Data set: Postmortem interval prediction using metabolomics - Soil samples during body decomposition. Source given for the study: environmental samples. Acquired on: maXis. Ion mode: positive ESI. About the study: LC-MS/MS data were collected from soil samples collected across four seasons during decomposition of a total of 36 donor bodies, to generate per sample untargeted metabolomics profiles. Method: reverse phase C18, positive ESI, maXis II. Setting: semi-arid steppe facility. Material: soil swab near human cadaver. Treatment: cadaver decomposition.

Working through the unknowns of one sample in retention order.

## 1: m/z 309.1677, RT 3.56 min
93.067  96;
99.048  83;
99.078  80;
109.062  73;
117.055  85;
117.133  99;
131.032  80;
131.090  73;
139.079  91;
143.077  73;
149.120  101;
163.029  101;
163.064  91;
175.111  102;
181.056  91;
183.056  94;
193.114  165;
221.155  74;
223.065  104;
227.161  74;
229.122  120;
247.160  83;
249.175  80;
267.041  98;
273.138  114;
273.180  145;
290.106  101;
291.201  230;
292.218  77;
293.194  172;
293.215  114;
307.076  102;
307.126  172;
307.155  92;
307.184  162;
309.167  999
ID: Best ion formula, uncertain: C17H25O5+. The call may need more than this one scan. Much of the strong signal is not assigned to this ion.

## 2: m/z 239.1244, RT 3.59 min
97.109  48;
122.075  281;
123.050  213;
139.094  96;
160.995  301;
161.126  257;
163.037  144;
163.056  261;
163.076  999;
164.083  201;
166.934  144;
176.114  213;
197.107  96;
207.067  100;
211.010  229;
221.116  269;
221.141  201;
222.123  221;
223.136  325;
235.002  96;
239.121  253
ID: Composition C13H19O4+; not identified further. A better scan would help confirm this.

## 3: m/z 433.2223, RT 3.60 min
107.051  307;
121.093  61;
127.114  55;
133.046  85;
149.063  120;
157.085  55 (C8H13O3+);
159.081  64 (C11H11O+);
173.066  64;
176.021  68;
181.037  84;
185.052  77;
187.106  127;
220.057  53;
225.143  70;
233.084  136;
239.090  152 (C12H15O5+);
243.115  59;
253.111  57;
267.184  68;
283.169  83 (C19H23O2+);
307.108  98;
307.169  999 (C21H23O2+);
308.160  128;
319.164  63;
349.177  104 (C23H25O3+ loss of CH8O4);
361.186  237;
362.151  81;
378.156  60;
379.192  81 (C24H27O4+ loss of 3 H2O);
397.226  129;
414.170  93;
417.185  80;
417.221  90;
431.216  63;
431.264  105;
433.223  369 (C24H33O7+ precursor)
ID: Ion C24H33O7+, likely [M+H]+ of C24H32O7; structure open. A better scan would help confirm this.

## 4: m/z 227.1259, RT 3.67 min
93.069  35 (C7H9+);
95.084  32;
99.045  17 (C5H7O2+);
105.032  11 (C7H5O+);
107.050  25 (C7H7O+);
111.041  8;
111.077  14;
121.087  16 (C5H13O3+);
121.106  36;
127.077  13 (C7H11O2+);
127.106  13;
135.117  53 (C10H15+ loss of C2H4O4);
149.056  17;
151.112  21 (C10H15O+ loss of C2H4O3);
162.803  12;
163.066  9;
163.112  147 (C11H15O+ loss of CH2O2 + H2O);
164.115  28;
166.118  13;
167.013  13;
170.056  9;
173.136  18;
181.121  77 (C11H17O2+ loss of CH2O2);
182.120  10;
183.129  14;
184.977  9;
191.130  9;
199.045  15;
209.081  25;
209.121  61;
209.148  12;
210.087  14;
211.096  31 (C11H15O4+ loss of CH4);
211.147  13;
221.109  17;
227.127  999 (C12H19O4+ precursor)
ID: Best ion formula, uncertain: C12H19O4+.

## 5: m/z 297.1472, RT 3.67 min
99.042  34;
105.027  72;
105.073  46;
107.020  37;
107.051  279;
125.097  32;
127.067  44;
133.033  90;
133.064  999 (C9H9O+);
134.070  72;
135.048  45;
137.103  32;
141.084  29;
153.047  40;
153.974  29;
176.993  36;
177.056  33;
177.085  143;
180.111  37;
185.091  29;
191.105  185 (C12H15O2+);
192.115  68;
200.082  46;
200.139  36;
213.051  32;
217.156  30;
221.036  30;
229.070  42;
257.246  44;
263.115  34;
265.074  31;
279.129  34;
279.194  52;
281.225  40;
295.196  101;
297.145  422
ID: Best ion formula, uncertain: C19H21O3+. A better scan would help confirm this.

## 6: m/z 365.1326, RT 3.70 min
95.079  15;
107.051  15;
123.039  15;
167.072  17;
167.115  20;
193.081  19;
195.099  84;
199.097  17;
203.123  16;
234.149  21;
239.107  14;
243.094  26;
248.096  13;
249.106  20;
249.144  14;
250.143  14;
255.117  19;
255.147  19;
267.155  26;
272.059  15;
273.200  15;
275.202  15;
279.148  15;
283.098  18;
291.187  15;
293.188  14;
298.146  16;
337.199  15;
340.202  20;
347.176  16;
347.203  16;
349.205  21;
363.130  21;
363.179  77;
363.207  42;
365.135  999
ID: Composition C20H22NaO5+; not identified further. This ion alone may not settle the call.

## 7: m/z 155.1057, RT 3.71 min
81.031  46;
81.069  39 (C6H9+ loss of C3H6O2);
91.052  31;
93.069  96 (C7H9+ loss of C2H6O2);
95.053  40;
95.083  216;
96.081  32;
97.055  80;
99.049  31;
101.042  24;
102.052  28;
106.037  22;
109.064  36 (C7H9O+ loss of C2H6O);
109.102  145 (C8H13+ loss of CH2O2);
110.102  41;
113.031  22;
113.057  40;
119.073  69;
119.087  101 (C9H11+ loss of 2 H2O);
120.094  30;
127.109  22;
131.977  35;
137.077  40;
137.098  289 (C9H13O+ loss of H2O);
140.043  25;
155.106  999 (C9H15O2+ precursor)
ID: Ion C9H15O2+, likely [M+H]+ of C9H14O2; structure open. A better scan would help confirm this.
Ranked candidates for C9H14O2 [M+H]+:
- 5-pent-1-enyloxolan-2-one, CCCC=CC1CCC(=O)O1: 0.13
- 5-(3-methylbut-1-enyl)oxolan-2-one, CC(C)C=CC1CCC(=O)O1: 0.04
- none of these: 0.83

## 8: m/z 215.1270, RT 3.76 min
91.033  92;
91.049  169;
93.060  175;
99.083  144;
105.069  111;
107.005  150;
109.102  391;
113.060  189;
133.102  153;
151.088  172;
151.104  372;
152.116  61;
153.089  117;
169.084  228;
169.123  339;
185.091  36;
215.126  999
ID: Composition C11H19O4+; not identified further. A better scan would help confirm this.
